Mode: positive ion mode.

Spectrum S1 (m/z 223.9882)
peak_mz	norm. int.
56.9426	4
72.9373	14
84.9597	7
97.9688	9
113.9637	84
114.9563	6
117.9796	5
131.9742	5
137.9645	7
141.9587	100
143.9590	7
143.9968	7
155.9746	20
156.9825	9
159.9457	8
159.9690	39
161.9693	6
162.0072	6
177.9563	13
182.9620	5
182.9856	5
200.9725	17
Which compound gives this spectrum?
Likely inorganic or metal-containing ion. RT = 4.3 min

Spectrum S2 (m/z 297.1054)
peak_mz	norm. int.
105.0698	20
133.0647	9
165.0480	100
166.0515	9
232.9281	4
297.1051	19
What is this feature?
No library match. Formula candidates: C17H17N2OS+, score 0.75. If right, neutral C17H16N2OS, [M+H]+. If C17H17N2OS+: fragment formulas: 165.0480 C8H9N2S+, 133.0647 C9H9O+, 105.0698 C8H9+. RT = 3.9 min

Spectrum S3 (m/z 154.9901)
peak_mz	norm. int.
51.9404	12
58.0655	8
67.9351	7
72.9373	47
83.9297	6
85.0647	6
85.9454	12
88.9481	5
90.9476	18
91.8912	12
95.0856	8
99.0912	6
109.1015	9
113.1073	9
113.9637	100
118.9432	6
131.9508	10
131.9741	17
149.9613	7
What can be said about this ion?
Likely inorganic or metal-containing ion. RT = 4.2 min

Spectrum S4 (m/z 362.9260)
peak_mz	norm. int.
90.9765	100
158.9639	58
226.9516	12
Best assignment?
Reads as salt cluster ion (C5H5O10Na6+). RT = 3.9 min

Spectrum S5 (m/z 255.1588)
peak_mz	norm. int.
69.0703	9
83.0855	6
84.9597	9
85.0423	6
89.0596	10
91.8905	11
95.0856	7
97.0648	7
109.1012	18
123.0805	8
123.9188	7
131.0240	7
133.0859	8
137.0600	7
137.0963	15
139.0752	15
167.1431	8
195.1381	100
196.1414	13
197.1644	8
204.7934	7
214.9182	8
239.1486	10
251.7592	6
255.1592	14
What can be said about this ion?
Best ion formula, uncertain: C14H23O4+. RT = 4.2 min.
Assigned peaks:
255.1592: C14H23O4+ precursor
195.1381: C12H19O2+ (loss of C2H4O2)
167.1431: C11H19O+ (loss of C3H4O3)
139.0752: C8H11O2+
137.0963: C9H13O+
137.0600: C8H9O2+
123.0805: C8H11O+
109.1012: C8H13+
97.0648: C6H9O+
95.0856: C7H11+
83.0855: C6H11+
69.0703: C5H9+

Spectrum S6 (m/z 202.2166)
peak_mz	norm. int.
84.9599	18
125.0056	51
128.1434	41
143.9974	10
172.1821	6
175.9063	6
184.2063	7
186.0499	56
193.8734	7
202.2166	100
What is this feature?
Likely formula C12H27NO ([M+H]+, ion C12H28NO+). RT = 3.7 min

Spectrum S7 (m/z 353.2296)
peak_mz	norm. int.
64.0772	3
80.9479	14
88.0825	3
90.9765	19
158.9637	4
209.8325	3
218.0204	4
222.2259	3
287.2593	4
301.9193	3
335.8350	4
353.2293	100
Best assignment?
Best ion formula, uncertain: C18H34NaO5+. This scan alone may not settle the call. RT = 4.1 min

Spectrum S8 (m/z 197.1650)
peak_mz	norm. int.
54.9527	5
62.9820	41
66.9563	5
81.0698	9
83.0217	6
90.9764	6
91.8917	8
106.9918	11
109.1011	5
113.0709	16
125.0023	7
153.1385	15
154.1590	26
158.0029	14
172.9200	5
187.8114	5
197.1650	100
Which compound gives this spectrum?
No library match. Formula: undetermined. Mass differences fit HNCO to 154.1590. Fragments with one fitting formula: 154.1590 C10H20N+, 153.1385 C9H17N2+, 113.0709 C5H9N2O+, 109.1011 C8H13+, 81.0698 C6H9+. RT = 3.8 min

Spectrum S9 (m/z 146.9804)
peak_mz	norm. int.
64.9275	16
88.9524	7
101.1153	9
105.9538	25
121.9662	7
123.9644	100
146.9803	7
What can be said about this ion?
Likely inorganic or metal-containing ion. RT = 4.0 min

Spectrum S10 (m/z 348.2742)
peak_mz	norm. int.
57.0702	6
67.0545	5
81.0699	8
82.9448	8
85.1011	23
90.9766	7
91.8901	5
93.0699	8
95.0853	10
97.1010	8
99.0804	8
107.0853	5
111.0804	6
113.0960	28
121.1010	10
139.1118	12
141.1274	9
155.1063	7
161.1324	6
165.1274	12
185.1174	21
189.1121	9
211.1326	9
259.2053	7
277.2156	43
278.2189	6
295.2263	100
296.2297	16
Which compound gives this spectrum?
Tentatively the lipid FA 18:1;O3 (C18H34O5, [M+NH4]+). RT = 4.1 min.
Assigned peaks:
295.2263: C18H31O3+ (loss of 2 H2O + NH3)
277.2156: C18H29O2+ (loss of H9NO3)
259.2053: C18H27O+ (loss of H11NO4)
189.1121: C9H17O4+
185.1174: C10H17O3+
165.1274: C11H17O+
161.1324: C12H17+
155.1063: C9H15O2+
141.1274: C9H17O+
139.1118: C9H15O+
121.1010: C9H13+
113.0960: C7H13O+
111.0804: C7H11O+
107.0853: C8H11+
99.0804: C6H11O+
97.1010: C7H13+
95.0853: C7H11+
93.0699: C7H9+
85.1011: C6H13+
81.0699: C6H9+
67.0545: C5H7+
57.0702: C4H9+

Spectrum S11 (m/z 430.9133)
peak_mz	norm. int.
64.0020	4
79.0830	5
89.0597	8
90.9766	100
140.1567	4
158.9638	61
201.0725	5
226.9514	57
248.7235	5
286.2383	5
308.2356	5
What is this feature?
Reads as salt cluster ion (C6H6O12Na7+). RT = 3.9 min

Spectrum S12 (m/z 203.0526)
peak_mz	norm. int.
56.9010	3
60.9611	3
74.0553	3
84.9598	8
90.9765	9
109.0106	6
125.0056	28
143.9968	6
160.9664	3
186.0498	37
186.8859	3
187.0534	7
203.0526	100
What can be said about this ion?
[M+H]+ of C12H10OS, probably Diphenylsulfoxide, [O-][S+](c1ccccc1)c1ccccc1. RT = 3.7 min.
Assigned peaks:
203.0526: C12H11OS+ precursor
186.0498: C12H10S+•
125.0056: C6H5OS+ (*[S+]([O-])c1ccccc1)
109.0106: C6H5S+ (loss of C6H6O)
Structure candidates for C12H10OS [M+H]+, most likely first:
Diphenylsulfoxide, [O-][S+](c1ccccc1)c1ccccc1 (0.85)
none of these (0.15)

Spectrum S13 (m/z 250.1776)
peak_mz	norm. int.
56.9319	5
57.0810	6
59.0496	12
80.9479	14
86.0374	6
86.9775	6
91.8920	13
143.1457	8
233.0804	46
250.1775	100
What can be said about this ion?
The ion is C13H25NNaO2+. This ion alone may not settle the call. RT = 4.0 min

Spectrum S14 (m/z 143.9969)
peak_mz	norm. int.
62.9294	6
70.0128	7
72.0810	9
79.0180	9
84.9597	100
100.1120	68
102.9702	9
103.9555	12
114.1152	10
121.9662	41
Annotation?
Likely inorganic or metal-containing ion. This scan alone may not settle the call. RT = 3.8 min

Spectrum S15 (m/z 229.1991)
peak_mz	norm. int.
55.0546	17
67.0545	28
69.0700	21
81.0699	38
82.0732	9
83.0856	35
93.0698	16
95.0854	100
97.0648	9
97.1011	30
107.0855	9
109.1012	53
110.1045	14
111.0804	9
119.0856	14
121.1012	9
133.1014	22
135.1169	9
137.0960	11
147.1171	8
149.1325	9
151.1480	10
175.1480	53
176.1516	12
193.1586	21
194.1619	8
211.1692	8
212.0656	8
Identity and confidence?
The ion is C13H26NO2+. The selected precursor is its M+1 isotope peak. RT = 4.1 min

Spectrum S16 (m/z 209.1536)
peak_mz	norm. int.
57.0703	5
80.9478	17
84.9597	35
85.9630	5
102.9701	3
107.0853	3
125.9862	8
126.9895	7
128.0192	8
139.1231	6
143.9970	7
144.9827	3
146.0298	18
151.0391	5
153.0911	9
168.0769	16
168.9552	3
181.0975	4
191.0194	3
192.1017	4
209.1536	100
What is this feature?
Best ion formula, uncertain: C13H21O2+. The call may need more than this one scan. RT = 4.3 min

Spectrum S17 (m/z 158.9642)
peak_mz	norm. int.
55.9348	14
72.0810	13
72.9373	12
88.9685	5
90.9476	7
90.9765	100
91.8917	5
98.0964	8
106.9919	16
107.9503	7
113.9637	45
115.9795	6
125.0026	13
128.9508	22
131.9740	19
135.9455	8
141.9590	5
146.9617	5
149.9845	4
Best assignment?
Likely inorganic or metal-containing ion. RT = 3.9 min

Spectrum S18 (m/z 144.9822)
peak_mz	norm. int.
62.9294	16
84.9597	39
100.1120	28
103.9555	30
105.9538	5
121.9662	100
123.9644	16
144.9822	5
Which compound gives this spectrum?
Likely inorganic or metal-containing ion. RT = 4.2 min

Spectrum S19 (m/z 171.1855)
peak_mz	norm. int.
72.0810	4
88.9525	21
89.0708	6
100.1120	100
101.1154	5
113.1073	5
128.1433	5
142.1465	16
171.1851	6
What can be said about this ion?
Likely formula C10H22N2 ([M+H]+, ion C10H23N2+). RT = 4.0 min.
Assigned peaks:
171.1851: C10H23N2+ precursor
128.1433: C8H18N+ (loss of C2H5N)
113.1073: C6H13N2+ (loss of C4H10)
100.1120: C6H14N+ (loss of C4H9N)
72.0810: C4H10N+ (loss of C6H13N)
Structure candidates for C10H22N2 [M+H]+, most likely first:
N,N,N',N'-tetraethylethene-1,2-diamine, CCN(C=CN(CC)CC)CC (0.17)
none of these (0.83)

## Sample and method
Species: Mus sp.
Mass spectrometer: Q Exactive
Material: small intestine lumen contents
Data set: Mice GI lumen contents
